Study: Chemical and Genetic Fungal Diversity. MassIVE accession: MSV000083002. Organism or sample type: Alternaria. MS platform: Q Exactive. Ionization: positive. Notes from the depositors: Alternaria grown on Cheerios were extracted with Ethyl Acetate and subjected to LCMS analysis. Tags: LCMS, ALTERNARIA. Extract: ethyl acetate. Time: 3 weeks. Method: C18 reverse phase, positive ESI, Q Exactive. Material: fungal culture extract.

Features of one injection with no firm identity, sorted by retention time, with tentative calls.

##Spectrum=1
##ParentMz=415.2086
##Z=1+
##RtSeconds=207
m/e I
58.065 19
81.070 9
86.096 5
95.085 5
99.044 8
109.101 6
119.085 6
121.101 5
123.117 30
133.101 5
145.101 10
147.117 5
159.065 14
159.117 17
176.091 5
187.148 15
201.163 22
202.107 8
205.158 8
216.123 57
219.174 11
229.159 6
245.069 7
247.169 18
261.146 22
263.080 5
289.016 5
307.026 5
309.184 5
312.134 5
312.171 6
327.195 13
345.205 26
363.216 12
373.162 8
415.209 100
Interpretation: Tentative composition C22H32NaO6+. This scan alone may not settle the call.
Annotated peaks: 415.209: C22H32NaO6+ (precursor); 373.162: C19H26NaO6+ loss of C3H6; 363.216: C21H31O5+ loss of CHNaO; 345.205: C21H29O4+ loss of CH3NaO2; 327.195: C21H27O3+ loss of CH5NaO3; 312.171: C20H24O3+•; 309.184: C21H25O2+; 261.146: C14H22NaO3+; 247.169: C16H23O2+; 229.159: C16H21O+; 219.174: C15H23O+; 205.158: C14H21O+; 201.163: C15H21+; 187.148: C14H19+; 159.117: C12H15+; 159.065: C7H11O4+; 147.117: C11H15+; 145.101: C11H13+; 133.101: C10H13+; 123.117: C9H15+; 119.085: C9H11+; 109.101: C8H13+; 99.044: C5H7O2+; 95.085: C7H11+; 81.070: C6H9+

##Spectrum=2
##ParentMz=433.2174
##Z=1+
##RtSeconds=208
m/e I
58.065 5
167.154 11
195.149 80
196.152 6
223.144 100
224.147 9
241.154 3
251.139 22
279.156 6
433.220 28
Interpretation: Candidate ion formulas, none certain: C20H37N2O4S2+ 0.16. Fragments with one fitting formula: 167.154 C10H19N2+, 58.065 C3H8N+.

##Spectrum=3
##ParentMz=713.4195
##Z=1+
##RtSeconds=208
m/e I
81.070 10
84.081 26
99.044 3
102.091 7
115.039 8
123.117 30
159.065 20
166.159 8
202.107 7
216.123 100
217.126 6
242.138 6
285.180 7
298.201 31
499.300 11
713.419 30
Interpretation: Tentative composition C36H61N2O12+.
Annotated peaks: 713.419: C36H61N2O12+ (precursor); 499.300: C25H43N2O8+; 298.201: C16H28NO4+; 285.180: C14H25N2O4+; 242.138: C12H20NO4+; 216.123: C10H18NO4+; 202.107: C9H16NO4+; 166.159: C11H20N+; 159.065: C7H11O4+; 123.117: C9H15+; 115.039: C5H7O3+; 102.091: C5H12NO+; 84.081: C5H10N+; 81.070: C6H9+

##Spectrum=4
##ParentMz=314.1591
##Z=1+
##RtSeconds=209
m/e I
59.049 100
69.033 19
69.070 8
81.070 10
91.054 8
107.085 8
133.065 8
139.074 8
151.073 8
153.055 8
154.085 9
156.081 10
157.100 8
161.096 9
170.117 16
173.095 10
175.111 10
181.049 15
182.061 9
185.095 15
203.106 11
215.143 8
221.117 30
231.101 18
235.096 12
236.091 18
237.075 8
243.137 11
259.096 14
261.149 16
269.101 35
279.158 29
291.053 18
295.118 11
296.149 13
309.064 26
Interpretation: Ion C15H24NO6+, likely [M+H]+ of C15H23NO6; structure open.
Structure candidates for C15H23NO6 [M+H]+, most likely first: ethyl 2-amino-4,5-bis(2-methoxyethoxy)benzoate, CCOC(=O)c1cc(OCCOC)c(OCCOC)cc1N 38%; not listed 62%
Annotated peaks: 296.149: C15H22NO5+ loss of H2O; 269.101: C13H17O6+ loss of C2H7N; 237.075: C12H13O5+ loss of C3H11NO; 236.091: C12H14NO4+ loss of C3H10O2; 235.096: C13H15O4+ loss of C2H9NO2; 231.101: C14H15O3+ loss of CH9NO3; 221.117: C13H17O3+ loss of C2H7NO3; 203.106: C13H15O2+; 185.095: C13H13O+; 181.049: C9H9O4+; 175.111: C12H15O+; 173.095: C12H13O+; 170.117: C9H16NO2+; 161.096: C11H13O+; 157.100: C12H13+; 156.081: C11H10N+; 154.085: C8H12NO2+; 153.055: C8H9O3+; 133.065: C9H9O+; 107.085: C8H11+; 91.054: C7H7+; 81.070: C6H9+; 69.070: C5H9+; 69.033: C4H5O+; 59.049: C3H7O+

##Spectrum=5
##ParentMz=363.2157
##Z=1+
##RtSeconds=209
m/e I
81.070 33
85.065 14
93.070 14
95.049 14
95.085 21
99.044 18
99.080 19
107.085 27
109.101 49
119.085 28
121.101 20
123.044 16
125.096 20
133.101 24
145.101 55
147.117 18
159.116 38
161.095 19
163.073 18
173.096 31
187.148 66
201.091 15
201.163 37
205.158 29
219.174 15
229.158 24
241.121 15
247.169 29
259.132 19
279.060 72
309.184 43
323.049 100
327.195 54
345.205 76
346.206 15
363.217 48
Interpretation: Ion C21H31O5+, likely [M+H]+ of C21H30O5; structure open.
Annotated peaks: 363.217: C21H31O5+ (precursor); 345.205: C21H29O4+ loss of H2O; 327.195: C21H27O3+ loss of 2 H2O; 309.184: C21H25O2+ loss of 3 H2O; 259.132: C16H19O3+; 247.169: C16H23O2+; 229.158: C16H21O+; 219.174: C15H23O+; 205.158: C14H21O+; 201.163: C15H21+; 201.091: C13H13O2+; 187.148: C14H19+; 173.096: C12H13O+; 161.095: C11H13O+; 159.116: C12H15+; 147.117: C11H15+; 145.101: C11H13+; 133.101: C10H13+; 125.096: C8H13O+; 123.044: C7H7O2+; 119.085: C9H11+; 109.101: C8H13+; 107.085: C8H11+; 99.080: C6H11O+; 99.044: C5H7O2+; 95.085: C7H11+; 95.049: C6H7O+; 93.070: C7H9+; 85.065: C5H9O+; 81.070: C6H9+

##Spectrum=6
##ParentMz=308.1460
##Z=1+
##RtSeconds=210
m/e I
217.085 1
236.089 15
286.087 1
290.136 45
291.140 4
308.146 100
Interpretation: Ion C14H23NNaO5+, likely [M+Na]+ of C14H23NO5; structure open.
Annotated peaks: 308.146: C14H23NNaO5+ (precursor); 290.136: C14H21NNaO4+ loss of H2O; 236.089: C10H15NNaO4+ loss of C4H8O

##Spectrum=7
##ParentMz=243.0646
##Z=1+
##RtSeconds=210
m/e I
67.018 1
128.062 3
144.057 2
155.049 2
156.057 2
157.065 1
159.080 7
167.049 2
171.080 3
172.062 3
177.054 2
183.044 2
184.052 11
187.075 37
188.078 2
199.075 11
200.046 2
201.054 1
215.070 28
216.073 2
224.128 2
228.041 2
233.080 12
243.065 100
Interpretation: Ion C14H11O4+, likely [M+H]+ of C14H10O4; structure open.
Annotated peaks: 243.065: C14H11O4+ (precursor); 215.070: C13H11O3+ loss of CO; 201.054: C12H9O3+ loss of C2H2O; 199.075: C13H11O2+ loss of CO2; 187.075: C12H11O2+ loss of C2O2; 184.052: C12H8O2+•; 183.044: C12H7O2+ loss of C2H4O2; 177.054: C10H9O3+ loss of C4H2O; 171.080: C12H11O+ loss of C2O3; 167.049: C12H7O+ loss of C2H4O3; 159.080: C11H11O+ loss of C3O3; 155.049: C11H7O+ loss of C3H4O3; 67.018: C4H3O+

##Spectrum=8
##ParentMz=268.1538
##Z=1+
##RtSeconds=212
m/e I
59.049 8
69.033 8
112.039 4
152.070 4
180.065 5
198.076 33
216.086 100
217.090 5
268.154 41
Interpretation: Tentative composition C14H22NO4+. Much of the strong signal is not assigned to this ion.

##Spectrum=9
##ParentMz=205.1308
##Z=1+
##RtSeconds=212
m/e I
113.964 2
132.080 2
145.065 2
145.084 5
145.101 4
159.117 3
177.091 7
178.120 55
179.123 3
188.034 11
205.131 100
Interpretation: Tentative composition C10H18N2NaO+. This scan alone may not settle the call.
Annotated peaks: 205.131: C10H18N2NaO+ (precursor); 178.120: C9H17NNaO+ loss of HCN; 132.080: C9H10N+ loss of CH8NNaO

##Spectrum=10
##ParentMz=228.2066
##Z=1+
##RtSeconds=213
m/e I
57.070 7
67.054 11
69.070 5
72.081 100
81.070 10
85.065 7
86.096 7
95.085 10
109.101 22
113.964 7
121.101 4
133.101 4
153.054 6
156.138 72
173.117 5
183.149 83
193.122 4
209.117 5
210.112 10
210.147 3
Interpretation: Composition C12H26N3O+; not identified further. This scan alone may not settle the call.
Annotated peaks: 183.149: C10H19N2O+ loss of C2H7N; 156.138: C9H18NO+ loss of C3H8N2; 109.101: C8H13+; 95.085: C7H11+; 86.096: C5H12N+; 85.065: C5H9O+; 81.070: C6H9+; 72.081: C4H10N+; 69.070: C5H9+; 67.054: C5H7+; 57.070: C4H9+

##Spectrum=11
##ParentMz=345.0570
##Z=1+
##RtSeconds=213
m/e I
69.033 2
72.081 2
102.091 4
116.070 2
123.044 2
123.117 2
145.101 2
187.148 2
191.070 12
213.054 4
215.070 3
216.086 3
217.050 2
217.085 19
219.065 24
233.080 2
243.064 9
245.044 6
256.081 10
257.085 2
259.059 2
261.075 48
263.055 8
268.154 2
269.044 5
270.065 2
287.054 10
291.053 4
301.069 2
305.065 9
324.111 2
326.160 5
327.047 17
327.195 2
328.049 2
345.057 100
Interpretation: Ion C15H14NaO8+, likely [M+Na]+ of C15H14O8; structure open.
Structure candidates for C15H14O8 [M+Na]+, most likely first: COc1cc(O)c(C(=O)O)c(C2=CC(=O)OC2(C)CC(=O)O)c1 27%; Altenuic acid IV, COc1cc(O)c(C(=O)O)c(C(=CC(=O)O)C(C)=CC(=O)O)c1 12%; COc1cc(O)c2c(c1)C(=CC(=O)O)C(C)(CC(=O)O)OC2=O 3%; not listed 58%
Annotated peaks: 345.057: C15H14NaO8+ (precursor); 327.047: C15H12NaO7+ loss of H2O; 305.065: C15H13O7+ loss of HNaO; 287.054: C15H11O6+ loss of H3NaO2; 269.044: C15H9O5+ loss of H5NaO3; 263.055: C13H11O6+ loss of C2H3NaO2; 261.075: C14H13O5+ loss of CHNaO3; 259.059: C14H11O5+ loss of CH3NaO3; 245.044: C13H9O5+; 243.064: C14H11O4+; 219.065: C12H11O4+; 217.085: C13H13O3+; 215.070: C13H11O3+; 213.054: C13H9O3+; 191.070: C11H11O3+; 145.101: C11H13+; 69.033: C4H5O+

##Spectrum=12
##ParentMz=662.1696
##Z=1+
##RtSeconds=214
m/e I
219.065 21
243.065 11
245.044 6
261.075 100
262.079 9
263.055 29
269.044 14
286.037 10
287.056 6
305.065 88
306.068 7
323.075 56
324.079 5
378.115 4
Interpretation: Ion C30H32NO16+, likely [2M+NH4]+ of C15H14O8; structure open. Another ion of the same compound would help confirm this.
Annotated peaks: 323.075: C15H15O8+; 305.065: C15H13O7+; 269.044: C15H9O5+; 263.055: C13H11O6+; 261.075: C14H13O5+; 245.044: C13H9O5+; 243.065: C14H11O4+; 219.065: C12H11O4+

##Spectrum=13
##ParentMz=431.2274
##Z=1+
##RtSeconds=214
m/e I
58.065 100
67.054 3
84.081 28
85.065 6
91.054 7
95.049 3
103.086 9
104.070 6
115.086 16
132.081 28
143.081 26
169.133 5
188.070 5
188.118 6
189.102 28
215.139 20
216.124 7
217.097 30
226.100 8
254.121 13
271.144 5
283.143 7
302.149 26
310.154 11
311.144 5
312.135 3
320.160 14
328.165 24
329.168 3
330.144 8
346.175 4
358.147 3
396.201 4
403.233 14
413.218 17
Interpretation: Tentative composition C22H31N4O5+.
Annotated peaks: 413.218: C22H29N4O4+ loss of H2O; 403.233: C21H31N4O4+ loss of CO; 346.175: C18H24N3O4+ loss of C4H7NO; 330.144: C17H20N3O4+; 328.165: C18H22N3O3+; 320.160: C16H22N3O4+; 310.154: C18H20N3O2+; 302.149: C16H20N3O3+; 283.143: C17H19N2O2+; 271.144: C16H19N2O2+; 217.097: C12H13N2O2+; 215.139: C10H19N2O3+; 189.102: C11H13N2O+; 188.118: C11H14N3+; 188.070: C11H10NO2+; 169.133: C9H17N2O+; 143.081: C6H11N2O2+; 132.081: C9H10N+; 115.086: C5H11N2O+; 104.070: C4H10NO2+; 103.086: C4H11N2O+; 91.054: C7H7+; 85.065: C5H9O+; 84.081: C5H10N+; 58.065: C3H8N+

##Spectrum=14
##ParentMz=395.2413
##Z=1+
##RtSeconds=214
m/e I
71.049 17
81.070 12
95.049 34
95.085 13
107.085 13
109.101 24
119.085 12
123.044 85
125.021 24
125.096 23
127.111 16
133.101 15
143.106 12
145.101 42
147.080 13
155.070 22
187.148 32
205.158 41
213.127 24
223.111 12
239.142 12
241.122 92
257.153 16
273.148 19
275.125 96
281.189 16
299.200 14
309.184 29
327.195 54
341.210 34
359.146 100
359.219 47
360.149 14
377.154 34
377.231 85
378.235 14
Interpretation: Ion C22H35O6+, likely [M+H]+ of C22H34O6; structure open. Likely class: Prenol lipids.
Annotated peaks: 377.231: C22H33O5+ loss of H2O; 341.210: C22H29O3+ loss of 3 H2O; 327.195: C21H27O3+ loss of CH8O3; 309.184: C21H25O2+ loss of CH10O4; 299.200: C20H27O2+ loss of C2H8O4; 281.189: C20H25O+; 213.127: C15H17O+; 205.158: C14H21O+; 187.148: C14H19+; 155.070: C8H11O3+; 147.080: C10H11O+; 145.101: C11H13+; 143.106: C8H15O2+; 133.101: C10H13+; 127.111: C8H15O+; 125.096: C8H13O+; 123.044: C7H7O2+; 119.085: C9H11+; 109.101: C8H13+; 107.085: C8H11+; 95.085: C7H11+; 95.049: C6H7O+; 81.070: C6H9+; 71.049: C4H7O+

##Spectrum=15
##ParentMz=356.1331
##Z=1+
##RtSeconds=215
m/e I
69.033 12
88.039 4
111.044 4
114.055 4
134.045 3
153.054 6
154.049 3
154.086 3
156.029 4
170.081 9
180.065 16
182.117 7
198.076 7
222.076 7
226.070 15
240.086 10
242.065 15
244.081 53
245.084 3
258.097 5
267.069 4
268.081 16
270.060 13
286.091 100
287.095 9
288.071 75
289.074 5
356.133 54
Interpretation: Tentative composition C16H22NO8+.
Annotated peaks: 356.133: C16H22NO8+ (precursor); 288.071: C11H14NO8+ loss of C5H8; 286.091: C12H16NO7+ loss of C4H6O; 270.060: C11H12NO7+ loss of C5H10O; 268.081: C12H14NO6+ loss of C4H8O2; 258.097: C11H16NO6+ loss of C5H6O2; 244.081: C10H14NO6+; 242.065: C10H12NO6+; 240.086: C11H14NO5+; 226.070: C10H12NO5+; 222.076: C11H12NO4+; 198.076: C9H12NO4+; 182.117: C10H16NO2+; 180.065: C9H10NO3+; 170.081: C8H12NO3+; 156.029: C6H6NO4+; 153.054: C8H9O3+; 114.055: C5H8NO2+; 88.039: C3H6NO2+; 69.033: C4H5O+
